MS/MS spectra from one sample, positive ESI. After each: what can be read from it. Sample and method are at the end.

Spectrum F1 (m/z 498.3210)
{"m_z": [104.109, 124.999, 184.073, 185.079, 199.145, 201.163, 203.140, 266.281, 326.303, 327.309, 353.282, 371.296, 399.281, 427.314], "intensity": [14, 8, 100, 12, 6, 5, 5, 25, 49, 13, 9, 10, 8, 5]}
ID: Likely formula C23H48NO8P ([M+H]+, ion C23H49NO8P+). This scan alone may not settle the call. tR 5.6 min.
Assigned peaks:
  m/z 104.109 C5H14NO+
  m/z 124.999 C2H6O4P+
  m/z 184.073 C5H15NO4P+
  m/z 201.163 C15H21+
  m/z 266.281 C18H36N+
  m/z 326.303 C20H40NO2+
  m/z 353.282 C18H42O4P+
  m/z 427.314 C21H48O6P+ (C2HNO2 lost)

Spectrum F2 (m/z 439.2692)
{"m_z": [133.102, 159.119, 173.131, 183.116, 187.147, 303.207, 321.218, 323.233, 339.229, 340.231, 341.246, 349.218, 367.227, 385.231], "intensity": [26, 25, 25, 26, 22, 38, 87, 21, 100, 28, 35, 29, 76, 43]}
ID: Ion formula probably C24H39O7+. Likely class: Steroids and steroid derivatives. tR 5.6 min.
Assigned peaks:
  m/z 133.102 C10H13+
  m/z 173.131 C13H17+
  m/z 183.116 C14H15+
  m/z 187.147 C14H19+
  m/z 303.207 C23H27+
  m/z 321.218 C23H29O+
  m/z 323.233 C23H31O+
  m/z 339.229 C23H31O2+
  m/z 341.246 C23H33O2+ (CH6O5 lost)
  m/z 367.227 C24H31O3+ (H8O4 lost)

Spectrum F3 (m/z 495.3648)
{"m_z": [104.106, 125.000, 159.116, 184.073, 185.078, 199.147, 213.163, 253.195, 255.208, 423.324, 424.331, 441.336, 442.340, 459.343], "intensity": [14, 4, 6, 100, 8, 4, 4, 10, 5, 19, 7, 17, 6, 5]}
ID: Neutral losses: 3 H2O to 441.336. Low-mass fragments fit 104.106 C5H14NO+. Formula: undetermined. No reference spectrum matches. tR 5.6 min.

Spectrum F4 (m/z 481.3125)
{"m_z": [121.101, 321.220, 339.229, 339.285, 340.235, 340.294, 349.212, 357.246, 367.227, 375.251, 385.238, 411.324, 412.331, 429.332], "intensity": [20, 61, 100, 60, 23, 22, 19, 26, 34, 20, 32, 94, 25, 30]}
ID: Neutral losses: C2H8NO4P to 340.294. Formula: undetermined. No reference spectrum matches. tR 5.9 min.

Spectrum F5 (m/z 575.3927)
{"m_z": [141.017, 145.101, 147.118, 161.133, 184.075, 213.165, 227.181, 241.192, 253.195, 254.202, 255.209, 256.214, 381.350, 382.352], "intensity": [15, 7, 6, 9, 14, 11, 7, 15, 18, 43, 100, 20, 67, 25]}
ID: Likely formula C34H54O7 ([M+H]+, ion C34H55O7+). tR 6.1 min.
Assigned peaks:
  m/z 141.017 C6H5O4+
  m/z 145.101 C11H13+
  m/z 147.118 C11H15+
  m/z 161.133 C12H17+
  m/z 213.165 C16H21+
  m/z 227.181 C17H23+
  m/z 241.192 C18H25+
  m/z 253.195 C19H25+
  m/z 255.209 C19H27+
  m/z 381.350 C28H45+

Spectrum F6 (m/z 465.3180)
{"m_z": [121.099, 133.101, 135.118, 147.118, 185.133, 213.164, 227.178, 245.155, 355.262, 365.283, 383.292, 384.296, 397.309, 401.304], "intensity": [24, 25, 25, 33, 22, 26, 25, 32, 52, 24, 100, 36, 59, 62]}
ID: Neutral losses: CH2O2 + H2O to 401.304. Low-mass fragments fit 135.118 C10H15+. Formula: undetermined. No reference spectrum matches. tR 6.2 min.

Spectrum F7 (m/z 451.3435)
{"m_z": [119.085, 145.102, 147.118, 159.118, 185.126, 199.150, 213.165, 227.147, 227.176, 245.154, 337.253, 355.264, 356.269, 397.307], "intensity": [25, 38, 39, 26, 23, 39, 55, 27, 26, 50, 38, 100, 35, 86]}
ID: [M+H]+ of C27H46O5; a weak lead is CC(C)OC(=O)CCC(C)C1CCC2C3C(O)CC4CC(O)CCC4(C)C3CC(O)C12C or something close to it. Likely class: Steroids and steroid derivatives. This scan alone may not settle the call. tR 6.2 min.
Assigned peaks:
  m/z 119.085 C9H11+
  m/z 145.102 C11H13+
  m/z 147.118 C11H15+
  m/z 159.118 C12H15+
  m/z 199.150 C15H19+
  m/z 213.165 C16H21+
  m/z 245.154 C16H21O2+
  m/z 337.253 C24H33O+
  m/z 355.264 C24H35O2+ (C3H12O3 lost)
  m/z 397.307 C27H41O2+ (3 H2O lost)
Ranked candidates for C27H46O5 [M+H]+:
  CC(C)OC(=O)CCC(C)C1CCC2C3C(O)CC4CC(O)CCC4(C)C3CC(O)C12C 32%
  CCCC1C(O)C2C(CC(O)C3(C)C(C(C)CCC(=O)O)CCC23)C2(C)CCC(O)CC12 4%
  CCCOC(=O)CCC(C)C1CCC2C3C(O)CC4CC(O)CCC4(C)C3CC(O)C12C 3%
  something else 61%

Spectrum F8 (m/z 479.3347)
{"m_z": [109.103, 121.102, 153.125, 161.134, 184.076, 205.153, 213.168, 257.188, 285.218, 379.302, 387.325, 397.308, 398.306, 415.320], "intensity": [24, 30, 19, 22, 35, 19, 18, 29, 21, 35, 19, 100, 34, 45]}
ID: Neutral losses: CH2O2 + H2O to 415.320. Low-mass fragments fit 121.102 C9H13+. Formula: undetermined. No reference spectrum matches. tR 6.3 min.

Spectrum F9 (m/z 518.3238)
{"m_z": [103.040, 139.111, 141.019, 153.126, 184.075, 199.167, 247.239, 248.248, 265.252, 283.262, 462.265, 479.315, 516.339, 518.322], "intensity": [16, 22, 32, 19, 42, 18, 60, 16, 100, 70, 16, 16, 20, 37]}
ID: Tentatively the lipid LPC 16:0 (C24H50NO7P, [M+Na]+). This scan alone may not settle the call. tR 6.6 min.
Assigned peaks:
  m/z 103.040 C4H7O3+
  m/z 141.019 C6H5O4+
  m/z 199.167 C12H23O2+
  m/z 283.262 C18H35O2+
  m/z 518.322 precursor

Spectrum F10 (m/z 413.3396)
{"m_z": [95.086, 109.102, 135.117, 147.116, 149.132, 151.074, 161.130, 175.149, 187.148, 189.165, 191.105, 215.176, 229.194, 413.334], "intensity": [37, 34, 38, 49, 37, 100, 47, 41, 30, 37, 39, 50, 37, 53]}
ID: Low-mass fragments fit 135.117 C10H15+, 109.102 C8H13+. Formula: undetermined. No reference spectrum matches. tR 6.6 min.

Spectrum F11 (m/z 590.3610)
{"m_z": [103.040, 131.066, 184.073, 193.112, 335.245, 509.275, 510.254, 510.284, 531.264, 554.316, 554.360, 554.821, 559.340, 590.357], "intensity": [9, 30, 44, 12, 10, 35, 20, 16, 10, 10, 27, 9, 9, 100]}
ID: Formula: undetermined. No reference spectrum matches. tR 7.1 min.

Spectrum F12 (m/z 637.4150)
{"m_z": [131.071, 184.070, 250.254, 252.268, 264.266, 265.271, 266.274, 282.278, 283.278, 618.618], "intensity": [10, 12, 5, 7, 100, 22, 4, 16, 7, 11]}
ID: Formula candidates: C33H57N4O8+ (score 0.09, explains 74%). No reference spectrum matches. tR 7.5 min.

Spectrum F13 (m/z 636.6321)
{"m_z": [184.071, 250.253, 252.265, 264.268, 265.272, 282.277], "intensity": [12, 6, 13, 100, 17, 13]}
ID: Likely formula C41H81NO3 ([M+H]+, ion C41H82NO3+). Likely class: Sphingolipids. This scan alone may not settle the call. tR 7.8 min.
Assigned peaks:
  m/z 250.253 C17H32N+
  m/z 252.265 C17H34N+
  m/z 264.268 C18H34N+
  m/z 282.277 C18H36NO+

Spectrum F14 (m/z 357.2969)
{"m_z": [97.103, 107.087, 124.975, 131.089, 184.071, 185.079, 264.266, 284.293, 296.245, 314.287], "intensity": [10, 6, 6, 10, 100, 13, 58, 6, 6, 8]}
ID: Low-mass fragments fit 107.087 C8H11+, 97.103 C7H13+. Formula: undetermined. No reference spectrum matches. tR 8.1 min.

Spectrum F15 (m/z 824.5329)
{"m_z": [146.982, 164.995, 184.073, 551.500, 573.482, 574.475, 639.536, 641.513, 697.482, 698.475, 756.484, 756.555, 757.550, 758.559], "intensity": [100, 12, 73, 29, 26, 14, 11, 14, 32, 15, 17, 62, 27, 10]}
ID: Ion formula probably C45H79NO10P+. This scan alone may not settle the call. tR 8.8 min.
Assigned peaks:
  m/z 164.995 C4H6O5P+
  m/z 184.073 C5H15NO4P+
  m/z 756.484 C40H71NO10P+ (C5H8 lost)

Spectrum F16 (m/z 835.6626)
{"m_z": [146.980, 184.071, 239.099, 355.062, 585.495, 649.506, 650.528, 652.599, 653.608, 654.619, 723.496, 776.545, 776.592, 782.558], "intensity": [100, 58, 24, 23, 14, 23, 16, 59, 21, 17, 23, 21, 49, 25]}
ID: Ion formula probably C47H93N2NaO6P+. tR 9.1 min.
Assigned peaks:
  m/z 776.592 C44H84NNaO6P+ (C3H9N lost)

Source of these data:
Source given for the study: animalia
Mass spectrometer: maXis
Preparation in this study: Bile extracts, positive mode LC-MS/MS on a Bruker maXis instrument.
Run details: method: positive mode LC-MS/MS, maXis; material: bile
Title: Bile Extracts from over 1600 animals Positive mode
Keywords: Bile Acids, Animals, Bile Salts
Accession: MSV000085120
